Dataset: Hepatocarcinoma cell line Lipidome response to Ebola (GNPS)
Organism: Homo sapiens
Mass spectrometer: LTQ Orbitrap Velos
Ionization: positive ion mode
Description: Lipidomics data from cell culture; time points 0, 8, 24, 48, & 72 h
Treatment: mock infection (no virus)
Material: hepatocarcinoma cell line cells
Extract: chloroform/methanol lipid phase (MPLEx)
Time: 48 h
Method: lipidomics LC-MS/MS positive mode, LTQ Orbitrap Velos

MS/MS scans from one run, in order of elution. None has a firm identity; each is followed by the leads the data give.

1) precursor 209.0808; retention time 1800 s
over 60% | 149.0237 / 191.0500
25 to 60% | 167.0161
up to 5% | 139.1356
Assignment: Best ion formula, uncertain: C11H13O4+. A better scan would help confirm this. Much of the strong signal is not assigned to this ion.

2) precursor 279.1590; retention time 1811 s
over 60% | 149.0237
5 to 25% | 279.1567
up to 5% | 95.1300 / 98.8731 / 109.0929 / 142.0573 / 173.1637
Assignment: Ion C16H23O4+, likely [M+H]+ of C16H22O4; structure open. Class: Benzene and substituted derivatives.
Possible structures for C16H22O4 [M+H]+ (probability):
  Dibutyl phthalate, CCCCOC(=O)c1ccccc1C(=O)OCCCC 29%
  Diisobutyl phthalate, CC(C)COC(=O)c1ccccc1C(=O)OCC(C)C 8%
  Octyl hydrogen phthalate, CCCCCCCCOC(=O)c1ccccc1C(=O)O 7%
  2-Methyl butyl propyl phthalate, CCCOC(=O)c1ccccc1C(=O)OCC(C)CC 3%
  something else 53%
Peak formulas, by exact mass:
  149.0237 = C8H5O3+
  279.1567 = C16H23O4+ precursor

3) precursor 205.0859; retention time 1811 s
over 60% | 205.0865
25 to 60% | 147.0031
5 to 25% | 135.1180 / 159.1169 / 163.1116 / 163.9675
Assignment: Best ion formula, uncertain: C12H13O3+. A better scan would help confirm this.

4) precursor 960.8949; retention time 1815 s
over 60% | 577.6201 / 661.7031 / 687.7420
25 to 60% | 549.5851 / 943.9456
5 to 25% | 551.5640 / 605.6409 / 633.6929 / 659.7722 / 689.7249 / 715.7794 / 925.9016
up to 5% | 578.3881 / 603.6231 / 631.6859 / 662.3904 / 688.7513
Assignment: Best ion formula, uncertain: C61H118NO6+.

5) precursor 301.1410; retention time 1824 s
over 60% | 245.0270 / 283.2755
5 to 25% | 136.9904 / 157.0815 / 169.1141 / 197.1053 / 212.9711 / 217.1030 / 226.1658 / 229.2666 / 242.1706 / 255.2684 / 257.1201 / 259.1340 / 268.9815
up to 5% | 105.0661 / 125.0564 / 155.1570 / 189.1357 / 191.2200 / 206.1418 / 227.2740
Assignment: The ion is C16H22NaO4+. This ion alone may not settle the call. Much of the strong signal is not assigned to this ion.

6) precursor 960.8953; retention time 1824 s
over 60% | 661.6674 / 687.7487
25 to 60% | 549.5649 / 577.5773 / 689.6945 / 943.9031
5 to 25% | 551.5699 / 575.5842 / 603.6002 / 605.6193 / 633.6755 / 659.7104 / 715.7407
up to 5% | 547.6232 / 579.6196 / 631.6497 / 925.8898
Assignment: Best ion formula, uncertain: C61H118NO6+.

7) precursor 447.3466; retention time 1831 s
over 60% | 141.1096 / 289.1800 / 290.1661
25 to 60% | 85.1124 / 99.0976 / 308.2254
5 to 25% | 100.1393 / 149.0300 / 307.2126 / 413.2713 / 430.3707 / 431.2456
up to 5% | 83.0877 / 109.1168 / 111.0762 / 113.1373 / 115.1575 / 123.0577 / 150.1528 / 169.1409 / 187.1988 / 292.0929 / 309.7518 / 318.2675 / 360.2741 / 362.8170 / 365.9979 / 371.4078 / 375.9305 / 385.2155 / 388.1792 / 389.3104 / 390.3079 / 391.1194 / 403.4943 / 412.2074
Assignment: Best ion formula, uncertain: C28H47O4+. Much of the strong signal is not assigned to this ion.

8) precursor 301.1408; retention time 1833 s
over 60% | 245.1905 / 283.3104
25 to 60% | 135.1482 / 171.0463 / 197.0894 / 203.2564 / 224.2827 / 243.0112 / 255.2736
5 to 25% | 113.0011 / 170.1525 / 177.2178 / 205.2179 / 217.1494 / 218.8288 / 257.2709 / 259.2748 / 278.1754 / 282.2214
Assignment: Best ion formula, uncertain: C16H22NaO4+. A better scan would help confirm this. Much of the strong signal is not assigned to this ion.

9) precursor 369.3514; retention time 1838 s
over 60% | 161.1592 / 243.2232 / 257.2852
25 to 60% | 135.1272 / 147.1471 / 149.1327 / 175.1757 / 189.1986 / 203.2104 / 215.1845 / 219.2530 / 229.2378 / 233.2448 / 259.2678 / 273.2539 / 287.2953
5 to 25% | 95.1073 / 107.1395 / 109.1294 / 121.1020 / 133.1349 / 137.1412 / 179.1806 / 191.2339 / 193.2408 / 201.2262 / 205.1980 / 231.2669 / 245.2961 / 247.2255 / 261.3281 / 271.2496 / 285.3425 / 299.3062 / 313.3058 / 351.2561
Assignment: Best ion formula, uncertain: C27H45+. A better scan would help confirm this. Much of the strong signal is not assigned to this ion.

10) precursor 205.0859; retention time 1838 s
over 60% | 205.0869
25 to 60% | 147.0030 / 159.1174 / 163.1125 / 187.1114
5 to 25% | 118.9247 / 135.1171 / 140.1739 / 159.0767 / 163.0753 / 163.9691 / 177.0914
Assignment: Best ion formula, uncertain: C12H13O3+. The call may need more than this one scan.

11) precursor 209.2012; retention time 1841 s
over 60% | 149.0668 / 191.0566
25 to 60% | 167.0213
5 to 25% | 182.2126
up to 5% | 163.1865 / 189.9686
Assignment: Likely siloxane background ion. A better scan would help confirm this.

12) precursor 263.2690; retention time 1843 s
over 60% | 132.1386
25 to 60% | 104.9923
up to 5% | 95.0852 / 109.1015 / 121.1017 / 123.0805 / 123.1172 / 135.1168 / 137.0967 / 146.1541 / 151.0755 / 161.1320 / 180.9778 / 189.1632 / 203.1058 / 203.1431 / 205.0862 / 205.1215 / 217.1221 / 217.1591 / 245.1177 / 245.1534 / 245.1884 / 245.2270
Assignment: Best ion formula, uncertain: C14H35N2O2+.
Peak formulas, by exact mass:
  132.1386 = C7H18NO+

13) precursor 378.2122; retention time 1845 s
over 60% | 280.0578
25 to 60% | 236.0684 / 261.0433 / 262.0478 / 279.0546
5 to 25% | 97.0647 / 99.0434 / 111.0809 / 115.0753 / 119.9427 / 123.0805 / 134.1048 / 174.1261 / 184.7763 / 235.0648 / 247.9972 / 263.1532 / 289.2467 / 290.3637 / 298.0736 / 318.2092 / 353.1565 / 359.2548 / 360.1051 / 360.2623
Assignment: Best ion formula, uncertain: C17H32NO8+. The call may need more than this one scan.

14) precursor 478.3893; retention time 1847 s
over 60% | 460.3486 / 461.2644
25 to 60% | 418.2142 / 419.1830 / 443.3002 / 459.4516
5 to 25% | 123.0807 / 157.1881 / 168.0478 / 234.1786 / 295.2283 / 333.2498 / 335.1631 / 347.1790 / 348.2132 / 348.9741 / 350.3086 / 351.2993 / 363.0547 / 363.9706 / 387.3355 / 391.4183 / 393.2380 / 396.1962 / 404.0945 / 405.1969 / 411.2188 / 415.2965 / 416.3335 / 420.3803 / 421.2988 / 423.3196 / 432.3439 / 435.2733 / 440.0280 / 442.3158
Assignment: Best ion formula, uncertain: C29H52NO4+. A better scan would help confirm this. Much of the strong signal is not assigned to this ion.

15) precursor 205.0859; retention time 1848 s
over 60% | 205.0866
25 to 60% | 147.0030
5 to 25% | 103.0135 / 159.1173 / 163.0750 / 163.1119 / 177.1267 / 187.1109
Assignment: Best ion formula, uncertain: C12H13O3+. A better scan would help confirm this.

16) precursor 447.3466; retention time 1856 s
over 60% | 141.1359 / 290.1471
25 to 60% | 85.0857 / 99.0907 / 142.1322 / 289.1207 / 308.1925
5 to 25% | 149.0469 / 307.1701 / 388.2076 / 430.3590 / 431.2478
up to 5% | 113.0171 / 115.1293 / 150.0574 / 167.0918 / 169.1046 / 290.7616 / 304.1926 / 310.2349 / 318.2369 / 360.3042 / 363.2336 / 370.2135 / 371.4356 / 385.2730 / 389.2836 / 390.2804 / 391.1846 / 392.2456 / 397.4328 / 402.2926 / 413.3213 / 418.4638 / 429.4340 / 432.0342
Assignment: The ion is C28H47O4+. A better scan would help confirm this. Much of the strong signal is not assigned to this ion.
